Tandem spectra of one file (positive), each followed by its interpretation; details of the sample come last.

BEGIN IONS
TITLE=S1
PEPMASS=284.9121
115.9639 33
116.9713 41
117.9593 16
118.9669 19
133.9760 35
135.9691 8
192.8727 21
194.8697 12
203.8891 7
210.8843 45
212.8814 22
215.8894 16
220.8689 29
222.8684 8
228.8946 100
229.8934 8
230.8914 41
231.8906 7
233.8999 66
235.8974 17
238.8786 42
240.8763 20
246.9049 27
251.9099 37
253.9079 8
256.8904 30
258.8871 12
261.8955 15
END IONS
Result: Likely inorganic or metal-containing ion. (p = 0.80). Eluted at 11.9 min.

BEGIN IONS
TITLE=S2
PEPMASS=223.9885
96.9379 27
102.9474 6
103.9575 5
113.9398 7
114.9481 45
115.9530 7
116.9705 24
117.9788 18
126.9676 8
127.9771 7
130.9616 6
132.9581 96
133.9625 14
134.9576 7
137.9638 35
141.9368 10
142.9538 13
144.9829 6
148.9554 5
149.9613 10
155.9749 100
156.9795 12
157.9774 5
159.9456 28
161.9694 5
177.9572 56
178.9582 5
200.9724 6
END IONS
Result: Likely inorganic or metal-containing ion. (p = 0.80). Eluted at 12.1 min.

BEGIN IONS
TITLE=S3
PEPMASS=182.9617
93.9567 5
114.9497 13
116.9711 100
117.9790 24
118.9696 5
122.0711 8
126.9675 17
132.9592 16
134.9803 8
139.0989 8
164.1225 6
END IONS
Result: Likely inorganic or metal-containing ion. (p = 0.80). Eluted at 12.2 min.

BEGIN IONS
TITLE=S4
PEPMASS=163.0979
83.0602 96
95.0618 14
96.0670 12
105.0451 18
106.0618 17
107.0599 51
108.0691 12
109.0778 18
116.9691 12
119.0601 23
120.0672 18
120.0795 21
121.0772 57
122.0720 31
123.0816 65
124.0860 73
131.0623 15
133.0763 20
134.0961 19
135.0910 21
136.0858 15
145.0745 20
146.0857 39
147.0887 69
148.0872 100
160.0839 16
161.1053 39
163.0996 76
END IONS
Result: Ion formula C8H11N4+; adduct and structure open. Eluted at 12.2 min.

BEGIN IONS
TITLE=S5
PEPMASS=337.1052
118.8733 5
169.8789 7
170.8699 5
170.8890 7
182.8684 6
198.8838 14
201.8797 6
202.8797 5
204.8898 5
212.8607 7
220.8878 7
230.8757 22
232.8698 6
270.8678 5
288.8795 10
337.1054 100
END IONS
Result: Best ion formula, uncertain: C18H18NaO5+. A better scan would help confirm this. Eluted at 12.2 min.

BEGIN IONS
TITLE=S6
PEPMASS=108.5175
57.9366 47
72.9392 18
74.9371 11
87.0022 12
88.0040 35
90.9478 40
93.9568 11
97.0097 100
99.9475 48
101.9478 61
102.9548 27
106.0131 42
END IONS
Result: Likely inorganic or metal-containing ion. A better scan would help confirm this. (p = 0.78). Eluted at 12.2 min.

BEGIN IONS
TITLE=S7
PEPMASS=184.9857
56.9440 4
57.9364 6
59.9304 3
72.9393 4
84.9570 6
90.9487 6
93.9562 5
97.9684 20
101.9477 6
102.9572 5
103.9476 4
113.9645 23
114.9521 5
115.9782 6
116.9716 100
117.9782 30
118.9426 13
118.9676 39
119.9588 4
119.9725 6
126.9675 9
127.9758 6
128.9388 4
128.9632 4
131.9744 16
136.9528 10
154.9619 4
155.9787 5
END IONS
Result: Likely inorganic or metal-containing ion. (p = 0.80). Eluted at 12.3 min.

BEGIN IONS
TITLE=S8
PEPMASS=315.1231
105.0334 36 C7H5O+ benzoyl
106.0352 3
149.0598 100 C9H9O2+ (piece *CCOC(=O)c1ccccc1)
150.0631 11
174.8994 3
192.9116 3
210.9218 3
220.9037 2
238.9177 2
266.9105 3
END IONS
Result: Likely Diethylene glycol dibenzoate, O=C(OCCOCCOC(=O)c1ccccc1)c1ccccc1 (C18H18O5, [M+H]+). A better scan would help confirm this. (p = 0.85). Eluted at 12.3 min.
Chance of each structure for C18H18O5 [M+H]+: Diethylene glycol dibenzoate, O=C(OCCOCCOC(=O)c1ccccc1)c1ccccc1, p=85%; not listed, p=15%

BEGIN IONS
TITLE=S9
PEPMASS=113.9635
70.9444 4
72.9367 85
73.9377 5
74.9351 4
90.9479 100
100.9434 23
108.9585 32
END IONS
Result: Likely inorganic or metal-containing ion. (p = 0.80). Eluted at 12.4 min.

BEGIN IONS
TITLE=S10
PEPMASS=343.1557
105.0339 100 C7H5O+
106.0382 10
149.0603 10 C9H9O2+
150.9850 4
163.0762 69 C10H11O2+
164.0804 9
165.0032 2
195.0085 3
212.9916 3
230.9954 2
238.9982 3
END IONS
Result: [M+H]+ of C20H22O5; best candidate, uncertain: Di(propylene glycol) dibenzoate, CC(COCC(C)OC(=O)c1ccccc1)OC(=O)c1ccccc1. Class: Benzene and substituted derivatives. (p = 0.59). Eluted at 12.5 min.
Chance of each structure for C20H22O5 [M+H]+: Di(propylene glycol) dibenzoate, CC(COCC(C)OC(=O)c1ccccc1)OC(=O)c1ccccc1, p=59%; 2-(2-benzoyloxypropoxy)propyl benzoate, CC(COC(=O)c1ccccc1)OCC(C)OC(=O)c1ccccc1, p=11%; 3-(3-benzoyloxypropoxy)propyl benzoate, O=C(OCCCOCCCOC(=O)c1ccccc1)c1ccccc1, p=10%; 2-(1-benzoyloxypropan-2-yloxy)propyl benzoate, CC(COC(=O)c1ccccc1)OC(C)COC(=O)c1ccccc1, p=9%; not listed, p=11%

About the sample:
Organism or sample type: Homo sapiens
Mass spectrometer: maXis
Preparation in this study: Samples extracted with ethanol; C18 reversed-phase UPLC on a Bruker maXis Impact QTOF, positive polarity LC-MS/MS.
Clinical group: healthy late preterm infant
Method: C18 RP-UPLC maXis Impact positive mode
Material: oral cavity swab
Keywords: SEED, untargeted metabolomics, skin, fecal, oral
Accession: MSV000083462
